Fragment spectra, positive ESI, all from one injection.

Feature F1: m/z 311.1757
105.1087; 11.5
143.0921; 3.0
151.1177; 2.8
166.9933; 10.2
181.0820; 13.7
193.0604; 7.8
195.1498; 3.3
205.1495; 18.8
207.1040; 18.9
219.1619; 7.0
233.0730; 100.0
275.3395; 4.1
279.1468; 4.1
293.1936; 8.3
Ion formula probably C19H23N2O2+. A better scan would help confirm this. Some main peaks are unassigned, so the spectrum may be mixed. Retention time: 1094 s.

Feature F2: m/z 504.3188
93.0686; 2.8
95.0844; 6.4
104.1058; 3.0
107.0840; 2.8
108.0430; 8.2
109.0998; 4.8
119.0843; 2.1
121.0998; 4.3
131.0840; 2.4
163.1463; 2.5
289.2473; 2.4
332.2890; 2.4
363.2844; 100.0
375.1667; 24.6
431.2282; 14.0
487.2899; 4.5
No formula scored well. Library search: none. Retention time: 1098 s.

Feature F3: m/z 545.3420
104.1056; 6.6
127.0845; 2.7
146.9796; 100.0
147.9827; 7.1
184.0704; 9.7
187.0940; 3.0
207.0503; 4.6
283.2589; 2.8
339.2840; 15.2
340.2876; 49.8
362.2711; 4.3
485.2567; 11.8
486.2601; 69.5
The ion is C26H52NNaO7P+. What was isolated is the M+1 isotope of that ion. Retention time: 1150 s.

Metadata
Organism or sample type: Homo sapiens
Mass spectrometer: LTQ Orbitrap Velos
This injection: material: cultured lung cells, lipid extract; method: lipidomics LC-MS/MS, positive mode, C18 column, LTQ Orbitrap Velos; strain: Calu-3; treatment: pandemic H1N1 influenza virus (Cal04); extract: MPLEx chloroform/methanol, organic phase (lipids); time: 7 h
Data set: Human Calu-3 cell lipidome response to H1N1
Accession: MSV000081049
